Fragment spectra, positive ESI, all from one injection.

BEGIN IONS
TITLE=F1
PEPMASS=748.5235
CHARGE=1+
67.055 33 C5H7+
79.055 24 C6H7+
81.070 27 C6H9+
85.076 71
86.097 35 C5H12N+
91.055 30 C7H7+
93.070 22 C7H9+
184.073 100 C5H15NO4P+
361.273 62 C23H37O3+
388.261 26 C20H39NO4P+
END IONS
The ion is C43H75NO7P+. Likely class: Glycerophospholipids. This scan alone may not settle the call. Estimated probability 0.90. Retention 293 s.

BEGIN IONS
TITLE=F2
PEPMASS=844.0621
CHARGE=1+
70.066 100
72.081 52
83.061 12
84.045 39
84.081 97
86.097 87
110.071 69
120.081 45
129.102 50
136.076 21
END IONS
Low-mass fragments fit 120.081 C8H10N+, 110.071 C5H8N3+, 86.097 C5H12N+, 84.081 C5H10N+, 84.045 C4H6NO+, 83.061 C4H7N2+, 72.081 C4H10N+, 70.066 C4H8N+. Commonly read as 120.081 (phenylalanine immonium), 110.071 (histidine immonium), 84.081 (lysine or pipecolate immonium), though other structures fit. No confident formula. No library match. Retention 350 s.

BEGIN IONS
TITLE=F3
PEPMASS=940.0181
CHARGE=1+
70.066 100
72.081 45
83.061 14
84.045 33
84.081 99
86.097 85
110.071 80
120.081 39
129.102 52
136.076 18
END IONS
Low-mass fragments fit 120.081 C8H10N+, 110.071 C5H8N3+, 86.097 C5H12N+, 84.081 C5H10N+, 84.045 C4H6NO+, 83.061 C4H7N2+, 72.081 C4H10N+, 70.066 C4H8N+. Commonly read as 120.081 (phenylalanine immonium), 110.071 (histidine immonium), 86.097 (leucine or isoleucine immonium), though other structures fit. No confident formula. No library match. Retention 348 s.

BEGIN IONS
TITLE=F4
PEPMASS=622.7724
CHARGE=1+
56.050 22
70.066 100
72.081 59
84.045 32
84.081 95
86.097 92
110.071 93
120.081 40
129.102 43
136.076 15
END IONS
Low-mass fragments fit 120.081 C8H10N+, 110.071 C5H8N3+, 86.097 C5H12N+, 84.081 C5H10N+, 84.045 C4H6NO+, 72.081 C4H10N+, 70.066 C4H8N+, 56.050 C3H6N+. Commonly read as 120.081 (phenylalanine immonium), 110.071 (histidine immonium), 84.081 (lysine or pipecolate immonium), though other structures fit. No confident formula. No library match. Retention 354 s.

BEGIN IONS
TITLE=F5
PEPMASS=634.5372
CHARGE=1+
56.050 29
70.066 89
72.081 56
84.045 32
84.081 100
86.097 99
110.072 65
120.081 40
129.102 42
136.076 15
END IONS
Low-mass fragments fit 120.081 C8H10N+, 110.072 C5H8N3+, 86.097 C5H12N+, 84.081 C5H10N+, 84.045 C4H6NO+, 72.081 C4H10N+, 70.066 C4H8N+, 56.050 C3H6N+. Commonly read as 120.081 (phenylalanine immonium), 110.072 (histidine immonium), 84.081 (lysine or pipecolate immonium), though other structures fit. No confident formula. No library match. Retention 157 s.

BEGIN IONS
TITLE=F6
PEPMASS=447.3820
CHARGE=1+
55.055 37 C4H7+
57.071 57 C4H9+
69.070 74 C5H9+
71.086 38 C5H11+
83.086 47 C6H11+
85.102 28 C6H13+
97.101 40 C7H13+
111.117 34 C8H15+
165.091 56 C10H13O2+
447.383 100 precursor
END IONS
The ion is C29H51O3+. This scan alone may not settle the call. Estimated probability 0.94. Retention 231 s.
Possible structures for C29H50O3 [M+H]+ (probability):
- Tocopherylquinone, CC1=C(C)C(=O)C(CCC(C)(O)CCCC(C)CCCC(C)CCCC(C)C)=C(C)C1=O, p=29%
- Cc1c(O)c(C)c2c(c1CO)OC(C)(CCCC(C)CCCC(C)CCCC(C)C)CC2, p=13%
- CC1=C(C)C2(O)OC(C)(CCCC(C)CCCC(C)CCCC(C)C)CCC2=C(C)C1=O, p=8%
- CC1=C(C)C2=C(CCC(C)(CCCC(C)CCCC(C)CCCC(C)C)O2)C(C)(O)C1=O, p=6%
- Cc1c(C)c2c(c(C)c1OO)CCC(C)(CCCC(C)CCCC(C)CCCC(C)C)O2, p=5%
- not listed, p=39%

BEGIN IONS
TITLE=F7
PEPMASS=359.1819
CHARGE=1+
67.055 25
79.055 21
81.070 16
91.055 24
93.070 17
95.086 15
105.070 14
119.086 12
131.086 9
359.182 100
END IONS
Low-mass fragments fit 131.086 C10H11+, 119.086 C9H11+, 105.070 C8H9+, 95.086 C7H11+, 93.070 C7H9+, 91.055 C7H7+, 81.070 C6H9+, 79.055 C6H7+, 67.055 C5H7+. Commonly read as 91.055 (benzyl or tropylium), though other structures fit. No confident formula. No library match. Retention 168 s.

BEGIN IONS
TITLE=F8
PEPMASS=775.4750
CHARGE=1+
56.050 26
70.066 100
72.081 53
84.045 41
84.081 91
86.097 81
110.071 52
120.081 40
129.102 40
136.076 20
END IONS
Low-mass fragments fit 120.081 C8H10N+, 110.071 C5H8N3+, 86.097 C5H12N+, 84.081 C5H10N+, 84.045 C4H6NO+, 72.081 C4H10N+, 70.066 C4H8N+, 56.050 C3H6N+. Commonly read as 120.081 (phenylalanine immonium), 110.071 (histidine immonium), 84.081 (lysine or pipecolate immonium), though other structures fit. No confident formula. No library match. Retention 352 s.

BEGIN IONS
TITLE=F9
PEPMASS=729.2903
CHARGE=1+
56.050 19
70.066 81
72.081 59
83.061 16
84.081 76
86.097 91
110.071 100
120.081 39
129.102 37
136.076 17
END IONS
Low-mass fragments fit 120.081 C8H10N+, 110.071 C5H8N3+, 86.097 C5H12N+, 84.081 C5H10N+, 83.061 C4H7N2+, 72.081 C4H10N+, 70.066 C4H8N+, 56.050 C3H6N+. Commonly read as 120.081 (phenylalanine immonium), 110.071 (histidine immonium), 84.081 (lysine or pipecolate immonium), though other structures fit. No confident formula. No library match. Retention 347 s.

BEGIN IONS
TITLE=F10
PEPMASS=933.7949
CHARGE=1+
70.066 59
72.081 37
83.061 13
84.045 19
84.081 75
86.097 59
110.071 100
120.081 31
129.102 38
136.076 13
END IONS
Low-mass fragments fit 120.081 C8H10N+, 110.071 C5H8N3+, 86.097 C5H12N+, 84.081 C5H10N+, 84.045 C4H6NO+, 83.061 C4H7N2+, 72.081 C4H10N+, 70.066 C4H8N+. Commonly read as 120.081 (phenylalanine immonium), 110.071 (histidine immonium), 86.097 (leucine or isoleucine immonium), though other structures fit. No confident formula. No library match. Retention 352 s.

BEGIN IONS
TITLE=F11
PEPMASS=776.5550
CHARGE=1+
67.055 32 C5H7+
79.055 25 C6H7+
81.071 26 C6H9+
86.097 38 C5H12N+
91.055 34 C7H7+
93.070 26 C7H9+
125.000 24 C2H6O4P+
184.073 100 C5H15NO4P+
385.273 85
392.294 28 C20H43NO4P+
END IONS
Best ion formula, uncertain: C45H79NO7P+. Likely class: Glycerophospholipids. Estimated probability 0.85. Retention 326 s.

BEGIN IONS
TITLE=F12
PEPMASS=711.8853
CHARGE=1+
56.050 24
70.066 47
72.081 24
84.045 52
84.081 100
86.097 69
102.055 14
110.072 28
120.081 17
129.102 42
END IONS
Low-mass fragments fit 120.081 C8H10N+, 110.072 C5H8N3+, 102.055 C4H8NO2+, 86.097 C5H12N+, 84.081 C5H10N+, 84.045 C4H6NO+, 72.081 C4H10N+, 70.066 C4H8N+, 56.050 C3H6N+. Commonly read as 120.081 (phenylalanine immonium), 110.072 (histidine immonium), 86.097 (leucine or isoleucine immonium), though other structures fit. No confident formula. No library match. Retention 356 s.

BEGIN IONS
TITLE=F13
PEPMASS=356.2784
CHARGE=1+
57.071 46 C4H9+ from *C(C)(C)C
89.060 19
91.055 4 C7H7+
93.070 11 C7H9+
121.065 48 C8H9O+
133.086 9
165.091 23 C10H13O2+
227.128 100 C12H19O4+ from *c1ccc(OCCOCCOCCO)cc1
END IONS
Likely CC(C)(C)CC(C)(C)c1ccc(OCCOCCOCCO)cc1 (C20H34O4, [M+NH4]+). Likely class: Benzene and substituted derivatives. Estimated probability 0.73. Retention 180 s.
Possible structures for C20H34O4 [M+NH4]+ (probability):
- CC(C)(C)CC(C)(C)c1ccc(OCCOCCOCCO)cc1, p=73%
- not listed, p=27%

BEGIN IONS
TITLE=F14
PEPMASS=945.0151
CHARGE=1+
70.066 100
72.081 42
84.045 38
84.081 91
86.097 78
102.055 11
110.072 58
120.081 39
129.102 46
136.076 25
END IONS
Low-mass fragments fit 120.081 C8H10N+, 110.072 C5H8N3+, 102.055 C4H8NO2+, 86.097 C5H12N+, 84.081 C5H10N+, 84.045 C4H6NO+, 72.081 C4H10N+, 70.066 C4H8N+. Commonly read as 120.081 (phenylalanine immonium), 110.072 (histidine immonium), 86.097 (leucine or isoleucine immonium), though other structures fit. No confident formula. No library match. Retention 157 s.

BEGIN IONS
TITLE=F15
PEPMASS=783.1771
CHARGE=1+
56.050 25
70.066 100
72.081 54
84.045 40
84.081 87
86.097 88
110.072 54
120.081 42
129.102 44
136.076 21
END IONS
Low-mass fragments fit 120.081 C8H10N+, 110.072 C5H8N3+, 86.097 C5H12N+, 84.081 C5H10N+, 84.045 C4H6NO+, 72.081 C4H10N+, 70.066 C4H8N+, 56.050 C3H6N+. Commonly read as 120.081 (phenylalanine immonium), 110.072 (histidine immonium), 84.081 (lysine or pipecolate immonium), though other structures fit. No confident formula. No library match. Retention 158 s.

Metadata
Sample origin: Golden Syrian hamster
MS platform: Q Exactive Plus
Preparation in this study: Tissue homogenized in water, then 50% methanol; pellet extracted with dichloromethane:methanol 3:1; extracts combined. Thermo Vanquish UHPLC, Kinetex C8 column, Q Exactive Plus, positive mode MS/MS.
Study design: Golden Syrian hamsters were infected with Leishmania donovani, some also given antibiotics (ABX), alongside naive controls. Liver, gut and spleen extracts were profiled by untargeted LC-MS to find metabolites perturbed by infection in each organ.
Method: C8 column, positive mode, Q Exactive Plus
Material: gut
Health: infected with Leishmania donovani
Treatment: no antibiotics
Study: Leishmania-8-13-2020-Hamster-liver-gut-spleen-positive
